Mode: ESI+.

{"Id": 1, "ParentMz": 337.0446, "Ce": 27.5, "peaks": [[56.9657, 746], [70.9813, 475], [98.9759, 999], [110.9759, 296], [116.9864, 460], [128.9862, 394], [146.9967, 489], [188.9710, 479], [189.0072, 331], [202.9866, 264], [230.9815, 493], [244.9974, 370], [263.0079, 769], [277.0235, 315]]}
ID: Likely calcium adduct ion: CaC10H17O10+.

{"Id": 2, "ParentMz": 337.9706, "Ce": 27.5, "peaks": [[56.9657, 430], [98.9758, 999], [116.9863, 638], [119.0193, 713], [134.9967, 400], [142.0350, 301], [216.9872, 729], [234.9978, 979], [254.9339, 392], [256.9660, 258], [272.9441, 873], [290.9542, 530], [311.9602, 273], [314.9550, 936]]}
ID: Likely inorganic or metal-containing ion.

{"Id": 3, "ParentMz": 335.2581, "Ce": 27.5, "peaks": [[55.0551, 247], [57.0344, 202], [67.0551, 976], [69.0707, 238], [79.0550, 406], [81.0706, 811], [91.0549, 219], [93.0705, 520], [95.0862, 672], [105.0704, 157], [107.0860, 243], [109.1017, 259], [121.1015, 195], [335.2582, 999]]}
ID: A weak lead: MG 18:3, C21H36O4, [M+H-H2O]+.
Fragment ions: m/z 335.2582 precursor | m/z 121.1015 C9H13+ | m/z 109.1017 C8H13+ | m/z 107.0860 C8H11+ | m/z 105.0704 C8H9+ | m/z 95.0862 C7H11+ | m/z 93.0705 C7H9+ | m/z 91.0549 C7H7+ | m/z 81.0706 C6H9+ | m/z 79.0550 C6H7+ | m/z 69.0707 C5H9+ | m/z 67.0551 C5H7+ | m/z 57.0344 C3H5O+ | m/z 55.0551 C4H7+

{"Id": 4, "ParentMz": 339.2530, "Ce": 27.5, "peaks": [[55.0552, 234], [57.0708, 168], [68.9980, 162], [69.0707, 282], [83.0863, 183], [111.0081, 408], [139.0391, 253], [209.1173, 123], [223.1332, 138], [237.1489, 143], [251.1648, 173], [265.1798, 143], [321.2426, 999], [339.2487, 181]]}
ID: [M+H]+ of C20H34O4; a weak lead is 4-hydroxy-6-(15-hydroxypentadecyl)-pyran-2-one, O=c1cc(O)cc(CCCCCCCCCCCCCCCO)o1 or something close to it.
Possible structures for C20H34O4 [M+H]+ (probability): 4-hydroxy-6-(15-hydroxypentadecyl)-pyran-2-one, O=c1cc(O)cc(CCCCCCCCCCCCCCCO)o1: 65% | none of these: 35%
Fragment ions: m/z 321.2426 C20H33O3+ | m/z 265.1798 C16H25O3+ | m/z 251.1648 C15H23O3+ | m/z 237.1489 C14H21O3+ | m/z 223.1332 C13H19O3+ | m/z 209.1173 C12H17O3+ | m/z 139.0391 C7H7O3+ | m/z 111.0081 C5H3O3+ | m/z 83.0863 C6H11+ | m/z 69.0707 C5H9+ | m/z 68.9980 C3HO2+ | m/z 57.0708 C4H9+ | m/z 55.0552 C4H7+

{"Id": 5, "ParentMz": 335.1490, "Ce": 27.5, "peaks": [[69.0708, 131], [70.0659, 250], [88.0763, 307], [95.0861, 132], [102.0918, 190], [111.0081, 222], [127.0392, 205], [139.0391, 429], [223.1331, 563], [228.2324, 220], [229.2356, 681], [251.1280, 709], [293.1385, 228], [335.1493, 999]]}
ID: Neutral losses: C2H2O to 293.1385. By mass alone: 139.0391 C7H7O3+, 127.0392 C6H7O3+, 111.0081 C5H3O3+, 102.0918 C5H12NO+, 95.0861 C7H11+, 88.0763 C4H10NO+.

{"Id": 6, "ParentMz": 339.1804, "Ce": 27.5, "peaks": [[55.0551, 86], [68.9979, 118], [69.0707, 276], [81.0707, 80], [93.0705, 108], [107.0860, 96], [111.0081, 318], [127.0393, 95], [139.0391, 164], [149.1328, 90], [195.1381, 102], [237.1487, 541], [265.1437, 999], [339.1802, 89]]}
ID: Ion formula probably C18H27O6+.
Fragment ions: m/z 339.1802 precursor | m/z 265.1437 C15H21O4+ | m/z 237.1487 C14H21O3+ | m/z 195.1381 C12H19O2+ | m/z 149.1328 C11H17+ | m/z 139.0391 C7H7O3+ | m/z 127.0393 C6H7O3+ | m/z 111.0081 C5H3O3+ | m/z 107.0860 C8H11+ | m/z 93.0705 C7H9+ | m/z 81.0707 C6H9+ | m/z 69.0707 C5H9+ | m/z 68.9979 C3HO2+ | m/z 55.0551 C4H7+

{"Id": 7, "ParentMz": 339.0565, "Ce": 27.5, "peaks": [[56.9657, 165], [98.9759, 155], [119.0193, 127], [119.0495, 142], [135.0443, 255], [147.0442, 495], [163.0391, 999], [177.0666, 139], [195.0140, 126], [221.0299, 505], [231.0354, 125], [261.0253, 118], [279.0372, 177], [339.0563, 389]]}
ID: Neutral losses: C2H4O2 to 279.0372.

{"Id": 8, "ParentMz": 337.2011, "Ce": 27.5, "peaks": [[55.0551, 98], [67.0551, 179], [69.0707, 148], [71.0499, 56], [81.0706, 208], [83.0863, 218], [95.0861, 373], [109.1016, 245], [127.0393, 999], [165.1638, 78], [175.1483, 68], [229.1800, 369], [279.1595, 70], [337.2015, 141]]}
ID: Ion formula probably C19H29O5+.
Fragment ions: m/z 337.2015 precursor | m/z 279.1595 C16H23O4+ | m/z 229.1800 C13H25O3+ | m/z 175.1483 C13H19+ | m/z 165.1638 C12H21+ | m/z 127.0393 C6H7O3+ | m/z 109.1016 C8H13+ | m/z 95.0861 C7H11+ | m/z 83.0863 C6H11+ | m/z 81.0706 C6H9+ | m/z 71.0499 C4H7O+ | m/z 69.0707 C5H9+ | m/z 67.0551 C5H7+ | m/z 55.0551 C4H7+

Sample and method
Study organism: Nephrolepis auriculata
Mass spectrometer: Q Exactive
Data set: Reference metabolome of Nephrolepis auriculata, several tissues, redundant spectra removed
